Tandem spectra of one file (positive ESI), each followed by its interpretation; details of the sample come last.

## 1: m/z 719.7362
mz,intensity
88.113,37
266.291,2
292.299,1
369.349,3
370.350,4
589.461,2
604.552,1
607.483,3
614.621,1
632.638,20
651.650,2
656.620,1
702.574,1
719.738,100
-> Tentative formulas, best first: C47H95N2O2+ (score 0.32, explains 50%). Fragments with one fitting formula: 88.113 C5H14N+. RT = 519 s

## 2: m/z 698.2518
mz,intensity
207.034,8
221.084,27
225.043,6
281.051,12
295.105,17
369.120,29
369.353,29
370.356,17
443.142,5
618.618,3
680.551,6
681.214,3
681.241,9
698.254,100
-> Likely siloxane background ion. This scan alone may not settle the call. RT = 524 s

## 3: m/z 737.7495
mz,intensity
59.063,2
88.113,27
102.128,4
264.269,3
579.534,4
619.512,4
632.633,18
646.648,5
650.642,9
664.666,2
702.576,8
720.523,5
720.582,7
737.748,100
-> Tentative formulas, best first: C47H97N2O3+ (score 0.16, explains 31%). Fragments with one fitting formula: 102.128 C6H16N+, 88.113 C5H14N+. RT = 543 s

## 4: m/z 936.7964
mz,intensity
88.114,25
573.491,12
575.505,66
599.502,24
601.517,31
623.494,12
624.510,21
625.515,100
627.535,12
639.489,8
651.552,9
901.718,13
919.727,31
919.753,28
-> Tentative composition C60H106NO6+. RT = 581 s

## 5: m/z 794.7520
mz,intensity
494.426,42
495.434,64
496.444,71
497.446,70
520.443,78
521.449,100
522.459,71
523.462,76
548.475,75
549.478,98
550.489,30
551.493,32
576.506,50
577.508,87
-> Tentative composition C50H100NO5+. RT = 595 s

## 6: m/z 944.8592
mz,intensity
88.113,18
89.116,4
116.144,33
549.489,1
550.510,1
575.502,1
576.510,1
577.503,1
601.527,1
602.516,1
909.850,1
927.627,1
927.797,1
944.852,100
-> Fragments with one fitting formula: 116.144 C7H18N+, 88.113 C5H14N+. RT = 611 s

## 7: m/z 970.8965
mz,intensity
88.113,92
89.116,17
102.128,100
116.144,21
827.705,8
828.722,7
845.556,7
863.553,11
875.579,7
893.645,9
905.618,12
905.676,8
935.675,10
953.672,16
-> Fragments with one fitting formula: 116.144 C7H18N+, 102.128 C6H16N+. RT = 622 s

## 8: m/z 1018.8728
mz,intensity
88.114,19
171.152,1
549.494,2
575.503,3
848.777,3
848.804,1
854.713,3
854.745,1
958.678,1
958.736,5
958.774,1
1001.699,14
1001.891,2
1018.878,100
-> Tentative composition C64H117NNaO6+. This ion alone may not settle the call. RT = 622 s

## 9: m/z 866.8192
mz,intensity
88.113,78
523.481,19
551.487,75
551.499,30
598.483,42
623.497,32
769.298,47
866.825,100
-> Tentative composition C54H108NO6+. This scan alone may not settle the call. RT = 623 s

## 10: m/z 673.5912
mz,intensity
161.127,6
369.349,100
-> A weak lead: CE 18:1, C45H78O2, [M+Na]+. This scan alone may not settle the call. RT = 638 s

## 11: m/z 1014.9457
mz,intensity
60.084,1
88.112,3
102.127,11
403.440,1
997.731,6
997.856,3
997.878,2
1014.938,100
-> Tentative composition C65H124NO6+. This scan alone may not settle the call. RT = 658 s

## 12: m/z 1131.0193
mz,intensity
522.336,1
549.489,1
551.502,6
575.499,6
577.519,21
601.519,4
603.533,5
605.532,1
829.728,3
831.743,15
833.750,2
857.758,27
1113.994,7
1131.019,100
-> C71H136NO8+; most likely C71H132O8 as [M+NH4]+. No structure assigned. Class: Glycerolipids. RT = 683 s.
Assigned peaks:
  829.728 C53H97O6+
  831.743 C53H99O6+
  857.758 C55H101O6+
  1113.994 C71H133O8+ (NH3 lost)
  1131.019 C71H136NO8+ precursor

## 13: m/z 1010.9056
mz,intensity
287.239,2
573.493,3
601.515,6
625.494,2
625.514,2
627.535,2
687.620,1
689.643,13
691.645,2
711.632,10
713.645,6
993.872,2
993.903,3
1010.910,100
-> The ion is C65H120NO6+. Class: Glycerolipids. This scan alone may not settle the call. RT = 686 s.
Assigned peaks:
  287.239 C20H31O+
  627.535 C41H71O4+
  687.620 C44H81NO4+•
  689.643 C45H85O4+
  711.632 C47H83O4+
  713.645 C47H85O4+
  993.903 C65H119NO5+•
  1010.910 C65H120NO6+ precursor

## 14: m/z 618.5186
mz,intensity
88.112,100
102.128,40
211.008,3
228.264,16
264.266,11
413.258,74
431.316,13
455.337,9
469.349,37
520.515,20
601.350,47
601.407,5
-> Fragments with one fitting formula: 102.128 C6H16N+, 88.112 C5H14N+. RT = 733 s

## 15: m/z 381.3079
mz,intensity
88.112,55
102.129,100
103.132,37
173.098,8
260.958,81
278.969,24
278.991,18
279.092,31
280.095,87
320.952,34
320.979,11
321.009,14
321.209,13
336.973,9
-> Fragments with one fitting formula: 102.129 C6H16N+, 88.112 C5H14N+. RT = 787 s

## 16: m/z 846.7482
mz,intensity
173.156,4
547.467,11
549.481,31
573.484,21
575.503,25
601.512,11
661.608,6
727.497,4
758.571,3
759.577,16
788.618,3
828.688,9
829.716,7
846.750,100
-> Tentative composition C53H100NO6+. This scan alone may not settle the call. RT = 791 s

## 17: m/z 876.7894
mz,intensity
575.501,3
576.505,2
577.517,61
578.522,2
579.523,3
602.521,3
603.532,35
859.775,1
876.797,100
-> Tentative composition C55H104NO6+. RT = 874 s

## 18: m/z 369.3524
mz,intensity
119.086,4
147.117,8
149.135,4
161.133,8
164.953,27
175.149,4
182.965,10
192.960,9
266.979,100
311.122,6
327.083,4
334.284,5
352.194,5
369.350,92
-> Tentative composition C27H45+. This spectrum alone may not be enough to confirm it. RT = 880 s

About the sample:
Sample origin: Homo sapiens
Study design: Plasma lipidomics of patients with metabolic syndrome across several clinic visits, compared with control subjects. Pooled plasma, experiment pools and lipid standards serve as quality controls.
Material: plasma
Clinical group: metabolic syndrome
Time: visit 1
Title: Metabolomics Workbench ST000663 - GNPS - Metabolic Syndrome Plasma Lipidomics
